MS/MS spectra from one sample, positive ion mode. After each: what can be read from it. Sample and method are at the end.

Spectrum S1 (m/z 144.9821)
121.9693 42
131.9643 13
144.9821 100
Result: Tentative composition C5H2N2NaS+. A better scan would help confirm this. RT 9.5 min.

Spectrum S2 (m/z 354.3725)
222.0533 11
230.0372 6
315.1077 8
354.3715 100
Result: Tentative composition C23H48NO+. A better scan would help confirm this. RT 9.5 min.

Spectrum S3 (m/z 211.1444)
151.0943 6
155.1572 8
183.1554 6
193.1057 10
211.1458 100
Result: Tentative composition C11H19N2O2+. A better scan would help confirm this. RT 9.6 min.

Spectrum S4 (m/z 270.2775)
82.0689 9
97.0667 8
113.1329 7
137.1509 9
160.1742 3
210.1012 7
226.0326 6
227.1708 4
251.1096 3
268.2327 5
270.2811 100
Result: Tentative composition C17H36NO+. A better scan would help confirm this. RT 9.6 min.

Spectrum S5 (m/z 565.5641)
97.1008 4 C7H13+
165.1282 5 C11H17O+
169.0649 4
197.1295 10
211.0807 4
213.0310 5
215.1130 4
267.2570 3
276.0287 5
281.2182 5
281.2989 9
282.2275 5
282.2788 77 C18H36NO+
283.2561 4
283.2857 14
284.0390 5
299.2984 18
309.3290 26 C20H41N2+
310.3108 60 C20H40NO+
310.3496 4 C21H44N+
311.3092 22
327.3342 16 C20H43N2O+
328.3404 11
330.8420 4
337.9178 4
407.2451 3
408.9309 5
456.1331 4
504.3185 5
516.8618 6
527.2289 5
531.1006 5
538.1226 3
563.4376 4
563.5095 6
565.5643 100 C36H73N2O2+ (precursor)
Result: [M+H]+ of C36H72N2O2; probably N-[2-(hexadecanoylamino)ethyl]octadecanamide, CCCCCCCCCCCCCCCCCC(=O)NCCNC(=O)CCCCCCCCCCCCCCC or a near isomer. Estimated probability 0.74. RT 9.7 min.
Ranked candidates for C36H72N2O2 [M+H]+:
  N-[2-(hexadecanoylamino)ethyl]octadecanamide, CCCCCCCCCCCCCCCCCC(=O)NCCNC(=O)CCCCCCCCCCCCCCC 74%
  not listed 26%

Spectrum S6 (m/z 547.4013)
113.1220 9
113.1330 7 C8H17+
193.0115 50 C9H5O5+
193.0440 4
194.0122 12
237.1466 12 C14H21O3+
279.1226 6 C15H19O5+
290.0917 2
305.1357 100 C17H21O5+
306.1402 13
307.1023 8
307.1520 3
323.0410 9
323.1080 12
323.1584 28
324.1422 17
325.1401 9
331.3287 8
371.8269 7
377.1534 9
381.2973 9 C23H41O4+
435.2144 9
447.2978 5
505.0359 5
529.4844 4
Result: Ion C33H55O6+, likely [M+H]+ of C33H54O6; structure open. Class: Benzene and substituted derivatives. Estimated probability 0.83. RT 9.9 min.
Ranked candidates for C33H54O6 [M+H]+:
  Tris(2-ethylhexyl)trimellitate, CCCCC(CC)COC(=O)c1ccc(C(=O)OCC(CC)CCCC)c(C(=O)OCC(CC)CCCC)c1 42%
  trioctyl benzene-1,2,4-tricarboxylate, CCCCCCCCOC(=O)c1ccc(C(=O)OCCCCCCCC)c(C(=O)OCCCCCCCC)c1 22%
  not listed 36%

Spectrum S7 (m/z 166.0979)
107.0568 2
108.0167 2
120.0747 2
123.9654 1
124.0596 4
124.0870 31 C6H10N3+ (C2H2O lost)
125.0700 13 C6H9N2O+ (C2H3N lost)
166.0975 100 C8H12N3O+ (precursor)
Result: Tentative composition C8H12N3O+. A better scan would help confirm this. Estimated probability 0.82. RT 9.9 min.

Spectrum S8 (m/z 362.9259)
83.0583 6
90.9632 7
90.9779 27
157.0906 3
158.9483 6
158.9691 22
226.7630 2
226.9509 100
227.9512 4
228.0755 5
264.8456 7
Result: Likely inorganic or metal-containing ion. Estimated probability 0.80. RT 9.9 min.

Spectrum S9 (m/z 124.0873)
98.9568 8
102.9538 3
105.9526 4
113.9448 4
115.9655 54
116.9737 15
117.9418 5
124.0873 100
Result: Tentative composition C6H10N3+. RT 10.0 min.

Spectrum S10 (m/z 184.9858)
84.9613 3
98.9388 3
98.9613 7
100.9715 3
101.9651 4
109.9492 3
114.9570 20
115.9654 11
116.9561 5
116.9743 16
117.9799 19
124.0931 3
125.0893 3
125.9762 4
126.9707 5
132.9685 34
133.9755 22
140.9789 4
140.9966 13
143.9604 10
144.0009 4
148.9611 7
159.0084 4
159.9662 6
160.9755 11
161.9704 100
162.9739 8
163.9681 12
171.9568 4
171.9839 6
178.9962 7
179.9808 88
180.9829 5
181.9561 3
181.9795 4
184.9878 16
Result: Likely inorganic or metal-containing ion. Estimated probability 0.80. RT 10.0 min.

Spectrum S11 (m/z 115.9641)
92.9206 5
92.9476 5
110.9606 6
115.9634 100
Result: Likely inorganic or metal-containing ion. A better scan would help confirm this. Estimated probability 0.78. RT 10.0 min.

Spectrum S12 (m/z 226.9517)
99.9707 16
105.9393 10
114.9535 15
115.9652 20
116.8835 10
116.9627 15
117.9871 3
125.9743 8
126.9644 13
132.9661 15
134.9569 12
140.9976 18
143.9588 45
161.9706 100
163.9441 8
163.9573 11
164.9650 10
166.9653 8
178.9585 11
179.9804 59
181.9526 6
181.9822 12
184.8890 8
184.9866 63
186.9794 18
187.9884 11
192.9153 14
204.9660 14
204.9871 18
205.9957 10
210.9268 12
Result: Likely inorganic or metal-containing ion. A better scan would help confirm this. Estimated probability 0.77. RT 10.0 min.

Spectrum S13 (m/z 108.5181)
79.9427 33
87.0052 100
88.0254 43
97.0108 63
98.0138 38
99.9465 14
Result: Likely inorganic or metal-containing ion. A better scan would help confirm this. Estimated probability 0.75. RT 10.0 min.

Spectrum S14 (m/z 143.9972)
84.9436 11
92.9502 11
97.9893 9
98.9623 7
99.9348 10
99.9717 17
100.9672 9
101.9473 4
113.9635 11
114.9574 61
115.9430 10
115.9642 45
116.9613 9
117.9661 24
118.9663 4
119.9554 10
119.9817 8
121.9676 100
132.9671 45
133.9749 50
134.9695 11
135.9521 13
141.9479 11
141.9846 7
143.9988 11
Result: Likely inorganic or metal-containing ion. A better scan would help confirm this. Estimated probability 0.71. RT 10.0 min.

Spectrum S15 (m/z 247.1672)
83.0589 10 C4H7N2+
115.9603 9
119.0904 13
121.9674 7
124.0572 16
124.0863 100 C6H10N3+
125.0944 15
136.0090 10
139.9865 11
148.0869 15 C8H10N3+ (C4H9N3 lost)
153.9540 7
159.9803 5
174.8997 11
177.0051 6
180.9182 7
189.0396 4
190.0841 9
203.9522 8
206.1456 22
208.8873 15
210.9188 7
222.9377 5
226.8875 11
236.8622 10
238.9134 8
240.8993 10
242.9050 12
247.1678 83 C12H19N6+ (precursor)
Result: Composition C12H19N6+; not identified further. A better scan would help confirm this. Estimated probability 0.96. RT 10.0 min.

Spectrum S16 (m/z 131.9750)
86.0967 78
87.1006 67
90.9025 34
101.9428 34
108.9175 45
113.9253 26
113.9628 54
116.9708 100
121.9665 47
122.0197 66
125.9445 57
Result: Likely inorganic or metal-containing ion. A better scan would help confirm this. Estimated probability 0.73. RT 10.0 min.

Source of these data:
Organism: Staphylococcus warneri
Instrument: maXis
Extract: methanol
Material: bacterial culture supernatant extract
Setting: healthy human skin isolate
Medium: Tryptic Soy Broth
Dataset: Staphylococcus healthy skin isolates
Repository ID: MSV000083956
